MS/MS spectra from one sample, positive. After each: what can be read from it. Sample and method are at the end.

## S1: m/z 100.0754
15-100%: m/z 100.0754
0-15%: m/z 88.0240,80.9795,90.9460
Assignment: Ion formula probably C5H10NO+. A better scan would help confirm this. RT = 0.8 min

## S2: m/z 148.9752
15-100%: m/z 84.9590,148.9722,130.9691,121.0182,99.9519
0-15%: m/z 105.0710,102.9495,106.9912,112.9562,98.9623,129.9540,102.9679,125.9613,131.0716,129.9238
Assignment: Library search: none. No formula scored well. Mass differences fit CH2O2 + H2O to 84.9590. RT = 0.8 min

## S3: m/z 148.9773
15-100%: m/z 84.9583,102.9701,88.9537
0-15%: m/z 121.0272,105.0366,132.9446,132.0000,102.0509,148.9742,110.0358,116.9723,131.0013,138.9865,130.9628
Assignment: Likely inorganic or metal-containing ion. RT = 0.8 min

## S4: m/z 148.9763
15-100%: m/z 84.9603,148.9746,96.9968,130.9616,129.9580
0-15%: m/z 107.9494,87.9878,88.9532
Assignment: Likely inorganic or metal-containing ion. RT = 0.8 min

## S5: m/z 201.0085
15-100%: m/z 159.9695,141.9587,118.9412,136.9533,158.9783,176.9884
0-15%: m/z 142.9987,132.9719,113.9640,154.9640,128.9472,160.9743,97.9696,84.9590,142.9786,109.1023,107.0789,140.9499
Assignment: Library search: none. No formula scored well. RT = 0.9 min

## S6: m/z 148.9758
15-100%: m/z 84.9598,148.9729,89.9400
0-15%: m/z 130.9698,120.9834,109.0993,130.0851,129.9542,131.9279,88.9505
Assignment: Likely inorganic or metal-containing ion. RT = 0.9 min

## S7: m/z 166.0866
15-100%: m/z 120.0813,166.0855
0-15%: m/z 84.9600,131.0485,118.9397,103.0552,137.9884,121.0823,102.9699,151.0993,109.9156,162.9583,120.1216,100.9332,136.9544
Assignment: Likely Phenylalanine, NC(Cc1ccccc1)C(=O)O (C9H11NO2, [M+H]+). A better scan would help confirm this. RT = 0.9 min.
Ranked candidates for C9H11NO2 [M+H]+: Phenylalanine, NC(Cc1ccccc1)C(=O)O, p=74%; other, p=26%

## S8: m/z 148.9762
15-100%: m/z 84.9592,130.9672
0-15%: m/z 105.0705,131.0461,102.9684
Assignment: Reads as iron adduct ion (FeC2H7NO3+). A better scan would help confirm this. RT = 0.9 min

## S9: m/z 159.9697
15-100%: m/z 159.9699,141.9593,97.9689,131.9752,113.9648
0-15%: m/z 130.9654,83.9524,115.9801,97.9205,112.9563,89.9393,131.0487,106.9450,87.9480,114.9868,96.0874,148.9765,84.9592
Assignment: Likely inorganic or metal-containing ion. RT = 1.0 min

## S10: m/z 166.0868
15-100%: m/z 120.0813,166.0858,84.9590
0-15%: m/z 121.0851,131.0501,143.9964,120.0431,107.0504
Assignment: [M+H]+ of C9H11NO2; best candidate, uncertain: Phenylalanine, NC(Cc1ccccc1)C(=O)O. A better scan would help confirm this. RT = 1.0 min.
Ranked candidates for C9H11NO2 [M+H]+: Phenylalanine, NC(Cc1ccccc1)C(=O)O, p=68%; other, p=32%

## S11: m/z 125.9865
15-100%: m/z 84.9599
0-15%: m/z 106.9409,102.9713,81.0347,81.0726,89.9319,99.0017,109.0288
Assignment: Likely inorganic or metal-containing ion. RT = 1.0 min

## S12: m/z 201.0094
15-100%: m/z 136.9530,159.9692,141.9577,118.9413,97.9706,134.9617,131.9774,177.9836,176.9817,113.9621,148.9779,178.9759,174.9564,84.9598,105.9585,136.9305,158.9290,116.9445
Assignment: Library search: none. No formula scored well. RT = 1.0 min

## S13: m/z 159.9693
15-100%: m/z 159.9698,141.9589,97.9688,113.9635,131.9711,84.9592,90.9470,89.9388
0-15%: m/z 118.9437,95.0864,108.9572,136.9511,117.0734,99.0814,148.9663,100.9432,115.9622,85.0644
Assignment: Likely inorganic or metal-containing ion. RT = 1.0 min

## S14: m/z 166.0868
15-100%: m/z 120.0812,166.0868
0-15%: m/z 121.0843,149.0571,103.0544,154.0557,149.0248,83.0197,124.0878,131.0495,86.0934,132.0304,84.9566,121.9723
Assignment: [M+H]+ of C9H11NO2; best candidate, uncertain: Phenylalanine, NC(Cc1ccccc1)C(=O)O. A better scan would help confirm this. RT = 1.0 min.
Ranked candidates for C9H11NO2 [M+H]+: Phenylalanine, NC(Cc1ccccc1)C(=O)O, p=63%; other, p=37%

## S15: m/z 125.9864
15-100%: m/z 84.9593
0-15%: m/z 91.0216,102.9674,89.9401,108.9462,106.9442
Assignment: Likely inorganic or metal-containing ion. RT = 1.0 min

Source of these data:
Sample origin: Homo sapiens
MS platform: maXis 4G
Preparation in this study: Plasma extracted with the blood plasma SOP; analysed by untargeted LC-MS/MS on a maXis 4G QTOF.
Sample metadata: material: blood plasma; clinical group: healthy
Data set: Nobel twin study blood plasma
Keywords: blood, serum, twins, NAFLD, Cirrhosis
Repository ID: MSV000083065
